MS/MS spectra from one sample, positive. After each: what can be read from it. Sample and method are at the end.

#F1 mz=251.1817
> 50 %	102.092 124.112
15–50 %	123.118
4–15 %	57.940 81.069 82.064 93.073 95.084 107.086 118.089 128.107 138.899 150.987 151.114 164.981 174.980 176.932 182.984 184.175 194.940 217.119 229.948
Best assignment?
Low-mass fragments fit 123.118 C9H15+, 107.086 C8H11+. Formula: undetermined. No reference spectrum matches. Elutes at 3.7 min.

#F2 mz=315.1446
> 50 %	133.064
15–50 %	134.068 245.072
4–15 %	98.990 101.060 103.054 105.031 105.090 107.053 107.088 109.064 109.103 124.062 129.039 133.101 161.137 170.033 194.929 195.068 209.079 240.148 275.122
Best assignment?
Low-mass fragments fit 109.103 C8H13+, 105.090 C5H13O2+. Formula: undetermined. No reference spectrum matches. Elutes at 3.7 min.

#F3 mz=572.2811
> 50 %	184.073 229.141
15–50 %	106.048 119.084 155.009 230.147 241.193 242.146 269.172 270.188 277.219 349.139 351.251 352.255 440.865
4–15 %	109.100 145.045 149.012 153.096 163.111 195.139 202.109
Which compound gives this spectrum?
Formula: undetermined. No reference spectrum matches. Elutes at 4.1 min.

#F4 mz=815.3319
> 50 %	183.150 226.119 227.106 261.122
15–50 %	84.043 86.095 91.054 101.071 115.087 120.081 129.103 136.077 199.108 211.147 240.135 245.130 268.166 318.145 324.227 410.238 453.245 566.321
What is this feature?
Low-mass fragments fit 115.087 C5H11N2O+, 101.071 C4H9N2O+, 86.095 C5H12N+. Formula: undetermined. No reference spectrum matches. Elutes at 4.6 min.

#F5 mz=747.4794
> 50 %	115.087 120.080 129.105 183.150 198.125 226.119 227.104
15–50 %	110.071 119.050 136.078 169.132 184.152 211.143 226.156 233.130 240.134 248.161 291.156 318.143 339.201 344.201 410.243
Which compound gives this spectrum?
Low-mass fragments fit 115.087 C5H11N2O+. Formula: undetermined. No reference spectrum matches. Elutes at 4.6 min.

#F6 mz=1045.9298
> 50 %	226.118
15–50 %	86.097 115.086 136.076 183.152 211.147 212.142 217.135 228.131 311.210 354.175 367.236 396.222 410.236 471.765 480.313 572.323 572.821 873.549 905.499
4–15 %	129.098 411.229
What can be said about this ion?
Low-mass fragments fit 115.086 C5H11N2O+, 86.097 C5H12N+. Formula: undetermined. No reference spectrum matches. Elutes at 4.6 min.

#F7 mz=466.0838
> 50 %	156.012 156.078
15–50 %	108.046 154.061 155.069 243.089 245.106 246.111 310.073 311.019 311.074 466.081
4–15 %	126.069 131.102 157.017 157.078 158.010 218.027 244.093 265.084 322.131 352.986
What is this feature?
Best ion formula, uncertain: C18H20N5O6S2+. A better scan would help confirm this. Elutes at 4.8 min.
Fragment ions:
  154.061 = C6H8N3O2+
  156.012 = C6H6NO2S+
  156.078 = C6H10N3O2+
  157.078 = C10H9N2+
  466.081 = C18H20N5O6S2+ precursor
Candidates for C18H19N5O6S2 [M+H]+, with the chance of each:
  COc1cc(NS(=O)(=O)c2ccc(NS(=O)(=O)c3ccc(N)cc3)cc2)nc(OC)n1 12%
  COc1ncnc(NS(=O)(=O)c2ccc(NS(=O)(=O)c3ccc(N)cc3)cc2)c1OC 10%
  not listed 78%

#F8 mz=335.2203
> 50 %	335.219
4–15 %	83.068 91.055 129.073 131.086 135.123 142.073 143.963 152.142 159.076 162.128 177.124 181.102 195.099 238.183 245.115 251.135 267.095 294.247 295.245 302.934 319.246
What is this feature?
Best ion formula, uncertain: C18H32NaO4+. Another ion of the same compound would help confirm this. Elutes at 6.0 min.

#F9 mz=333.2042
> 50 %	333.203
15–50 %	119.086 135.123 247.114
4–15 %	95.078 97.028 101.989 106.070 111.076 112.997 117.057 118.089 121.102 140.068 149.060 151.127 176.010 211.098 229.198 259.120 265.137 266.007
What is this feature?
Ion formula C18H30NaO4+; adduct and structure open. Another ion of the same compound would help confirm this. Elutes at 6.3 min.

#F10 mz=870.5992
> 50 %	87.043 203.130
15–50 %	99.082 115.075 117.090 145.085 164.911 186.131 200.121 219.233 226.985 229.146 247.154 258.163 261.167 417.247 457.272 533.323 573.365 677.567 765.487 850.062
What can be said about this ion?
Low-mass fragments fit 99.082 C6H11O+, 87.043 C4H7O2+. Formula: undetermined. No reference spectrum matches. Elutes at 10.5 min.

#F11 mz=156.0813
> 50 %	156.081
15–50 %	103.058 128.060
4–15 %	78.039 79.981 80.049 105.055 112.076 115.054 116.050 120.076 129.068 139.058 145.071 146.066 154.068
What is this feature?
Ion formula C11H10N+; adduct and structure open. Elutes at 12.2 min.

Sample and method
Species: Homo sapiens
Instrument: maXis
Material: breast milk
Method: RPLC positive mode, maXis impact HD
Project: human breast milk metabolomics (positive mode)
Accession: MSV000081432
